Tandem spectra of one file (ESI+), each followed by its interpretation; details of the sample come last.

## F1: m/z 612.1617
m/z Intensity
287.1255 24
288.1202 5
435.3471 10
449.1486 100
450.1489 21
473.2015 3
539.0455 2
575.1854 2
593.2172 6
Formula candidates: C32H26N3O10+ (score 0.09, explains 63%). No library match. Elutes at 36.2 min. Collision energy 35.

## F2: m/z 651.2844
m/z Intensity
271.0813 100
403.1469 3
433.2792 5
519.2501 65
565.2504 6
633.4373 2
Formula candidates: C23H48N4O15P+ (score 0.40, explains 88%). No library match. The spectrum may be mixed. Elutes at 54.2 min. Collision energy 35.

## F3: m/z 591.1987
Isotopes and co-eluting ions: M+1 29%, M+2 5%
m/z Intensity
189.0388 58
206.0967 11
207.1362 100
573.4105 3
Formula candidates: C22H36N2NaO15+ (score 0.22, explains 82%). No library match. Elutes at 33.5 min. Collision energy 35.

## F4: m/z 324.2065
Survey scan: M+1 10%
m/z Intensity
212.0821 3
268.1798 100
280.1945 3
Best ion formula, uncertain: C20H26N3O+. (p = 0.68). Elutes at 34.6 min. Collision energy 35.
Peak assignments: 268.1798 C17H22N3+ (C3H4O lost)

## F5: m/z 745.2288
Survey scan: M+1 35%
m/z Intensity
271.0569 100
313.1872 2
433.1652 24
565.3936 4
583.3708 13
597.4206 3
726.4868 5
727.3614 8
Formula candidates: C31H41N2O19+ (score 0.18, explains 52%). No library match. Elutes at 54.0 min. Collision energy 35.

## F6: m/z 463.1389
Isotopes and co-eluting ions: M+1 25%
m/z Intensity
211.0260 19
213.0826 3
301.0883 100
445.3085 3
Formula: undetermined. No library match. Elutes at 38.6 min. Collision energy 35.

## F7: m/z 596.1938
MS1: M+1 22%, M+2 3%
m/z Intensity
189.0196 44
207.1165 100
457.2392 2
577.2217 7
Formula candidates: C19H38N3O16S+ (score 0.23, explains 79%). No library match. Elutes at 33.7 min. Collision energy 35.

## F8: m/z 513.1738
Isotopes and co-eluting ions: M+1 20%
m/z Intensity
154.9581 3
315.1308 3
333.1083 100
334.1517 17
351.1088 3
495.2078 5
Formula candidates: C26H26N4NaO6+ (score 0.09, explains 77%). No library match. Elutes at 42.3 min. Collision energy 35.

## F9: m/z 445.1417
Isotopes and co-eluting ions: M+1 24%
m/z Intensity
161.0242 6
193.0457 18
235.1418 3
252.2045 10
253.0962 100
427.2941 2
Formula candidates: C16H26N2NaO11+ (score 0.16, explains 79%). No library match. Elutes at 40.7 min. Collision energy 35.

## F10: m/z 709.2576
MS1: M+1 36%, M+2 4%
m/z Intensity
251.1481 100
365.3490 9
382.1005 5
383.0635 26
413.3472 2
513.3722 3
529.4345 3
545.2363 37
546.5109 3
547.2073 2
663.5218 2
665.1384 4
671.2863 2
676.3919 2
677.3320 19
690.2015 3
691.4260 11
Formula candidates: C34H42N2NaO13+ (score 0.14, explains 48%). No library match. Elutes at 42.6 min. Collision energy 35.

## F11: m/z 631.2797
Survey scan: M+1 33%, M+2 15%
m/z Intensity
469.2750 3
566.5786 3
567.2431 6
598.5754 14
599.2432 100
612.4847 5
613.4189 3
Formula candidates: C39H39N2O6+ (score 0.20, explains 55%). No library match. Elutes at 63.7 min. Collision energy 35.

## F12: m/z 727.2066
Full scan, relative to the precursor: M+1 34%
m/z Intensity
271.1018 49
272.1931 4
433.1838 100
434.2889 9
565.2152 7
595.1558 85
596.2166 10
Formula candidates: C24H43N2O21S+ (score 0.11, explains 92%). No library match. Elutes at 37.7 min. Collision energy 35.

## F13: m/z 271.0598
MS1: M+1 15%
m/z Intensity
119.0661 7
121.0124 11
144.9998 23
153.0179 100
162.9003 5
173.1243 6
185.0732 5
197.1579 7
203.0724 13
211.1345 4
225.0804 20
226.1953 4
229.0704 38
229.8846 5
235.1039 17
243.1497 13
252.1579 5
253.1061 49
Best ion formula, uncertain: C15H11O5+. Much of the strong signal is not assigned to this ion. Elutes at 50.0 min. Collision energy 35.

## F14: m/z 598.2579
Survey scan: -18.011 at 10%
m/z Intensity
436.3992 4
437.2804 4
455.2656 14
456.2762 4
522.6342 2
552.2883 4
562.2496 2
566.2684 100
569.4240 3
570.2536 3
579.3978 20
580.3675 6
Formula candidates: C31H40N3O7S+ (score 0.08, explains 45%). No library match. Elutes at 65.1 min. Collision energy 35.

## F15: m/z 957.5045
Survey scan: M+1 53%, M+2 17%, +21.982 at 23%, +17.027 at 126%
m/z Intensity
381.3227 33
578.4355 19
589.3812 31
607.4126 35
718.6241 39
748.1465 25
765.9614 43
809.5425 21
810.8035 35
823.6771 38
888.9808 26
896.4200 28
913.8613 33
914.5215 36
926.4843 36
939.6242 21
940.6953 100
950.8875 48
Best ion formula, uncertain: C48H77O19+. Much of the strong signal is not assigned to this ion. Elutes at 64.8 min. Collision energy 35.

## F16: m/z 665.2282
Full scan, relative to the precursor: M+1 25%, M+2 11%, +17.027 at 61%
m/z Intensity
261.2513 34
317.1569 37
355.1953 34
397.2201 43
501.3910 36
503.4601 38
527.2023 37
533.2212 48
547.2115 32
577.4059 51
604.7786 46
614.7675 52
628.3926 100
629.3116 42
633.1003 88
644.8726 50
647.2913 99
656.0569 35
Best ion formula, uncertain: C28H41O18+. Much of the strong signal is not assigned to this ion. Elutes at 34.7 min. Collision energy 35.

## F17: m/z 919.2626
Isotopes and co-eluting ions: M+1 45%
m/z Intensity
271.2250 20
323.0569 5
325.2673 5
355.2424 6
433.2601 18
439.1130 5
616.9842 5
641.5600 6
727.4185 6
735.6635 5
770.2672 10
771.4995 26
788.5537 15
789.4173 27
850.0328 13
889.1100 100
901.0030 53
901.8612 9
Best ion formula, uncertain: C44H48NaO20+. Much of the strong signal is not assigned to this ion. Elutes at 53.3 min. Collision energy 35.

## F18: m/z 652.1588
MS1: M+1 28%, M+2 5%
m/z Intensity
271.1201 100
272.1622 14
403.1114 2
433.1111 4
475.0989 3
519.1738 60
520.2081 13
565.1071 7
Best ion formula, uncertain: C29H31O17+. What was isolated is the M+1 isotope of that ion. Elutes at 47.7 min. Collision energy 35.

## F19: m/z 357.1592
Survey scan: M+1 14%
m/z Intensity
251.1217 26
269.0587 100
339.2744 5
Formula candidates: C15H25N4O4S+ (score 0.16, explains 78%). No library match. Elutes at 35.0 min. Collision energy 35.

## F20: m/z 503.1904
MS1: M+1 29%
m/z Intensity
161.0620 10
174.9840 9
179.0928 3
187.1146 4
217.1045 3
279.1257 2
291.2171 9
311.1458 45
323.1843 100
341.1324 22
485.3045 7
Formula candidates: C28H28FN4O2S+ (score 0.26, explains 92%); C25H29F2N4O3S+ (score 0.23, explains 94%). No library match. Elutes at 42.7 min. Collision energy 35.

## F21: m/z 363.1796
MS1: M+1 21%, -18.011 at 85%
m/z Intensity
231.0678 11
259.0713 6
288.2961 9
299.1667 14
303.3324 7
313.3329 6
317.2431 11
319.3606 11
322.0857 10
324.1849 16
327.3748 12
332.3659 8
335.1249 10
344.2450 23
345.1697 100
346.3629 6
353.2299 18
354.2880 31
Best ion formula, uncertain: C20H27O6+. Much of the strong signal is not assigned to this ion. Elutes at 41.3 min. Collision energy 35.

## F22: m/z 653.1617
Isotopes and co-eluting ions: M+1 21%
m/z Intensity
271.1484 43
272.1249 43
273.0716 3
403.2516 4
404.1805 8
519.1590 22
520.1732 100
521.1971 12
Formula candidates: C32H33N2O9S2+ (score 0.11, explains 100%). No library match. Elutes at 47.5 min. Collision energy 35.

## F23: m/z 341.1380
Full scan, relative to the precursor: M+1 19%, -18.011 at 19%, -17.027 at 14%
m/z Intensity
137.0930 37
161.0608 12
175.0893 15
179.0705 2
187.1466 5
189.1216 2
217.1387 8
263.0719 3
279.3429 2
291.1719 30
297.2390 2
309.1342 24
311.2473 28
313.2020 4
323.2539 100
Best ion formula, uncertain: C20H21O5+. A better scan would help confirm this. Much of the strong signal is not assigned to this ion. Elutes at 39.7 min. Collision energy 35.

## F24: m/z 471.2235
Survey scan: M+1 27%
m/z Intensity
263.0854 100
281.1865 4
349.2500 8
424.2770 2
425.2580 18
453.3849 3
Formula candidates: C24H31N4O6+ (score 0.13, explains 64%). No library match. Elutes at 33.1 min. Collision energy 35.

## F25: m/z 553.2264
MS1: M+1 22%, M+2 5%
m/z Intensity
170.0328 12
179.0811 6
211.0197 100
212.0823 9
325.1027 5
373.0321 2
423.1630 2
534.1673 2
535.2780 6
Formula candidates: C21H38N4O11P+ (score 0.54, explains 79%). The first would be C21H37N4O11P as [M+H]+. If C21H38N4O11P+: peaks explained: 325.1027 C14H17N2O7+, 212.0823 C12H10N3O+, 211.0197 C4H7N2O8+, 179.0811 C9H11N2O2+. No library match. Elutes at 41.1 min. Collision energy 35.

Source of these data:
Listed for the study as a whole: Petroselinum crispum, blank sample
Acquired on: LTQ-FT (Thermo Fisher Scientific)
Sample metadata: cultivar: Paramount; organism: Petroselinum crispum; tissue: root
Data set: LC-MS analysis of parsley
Accession: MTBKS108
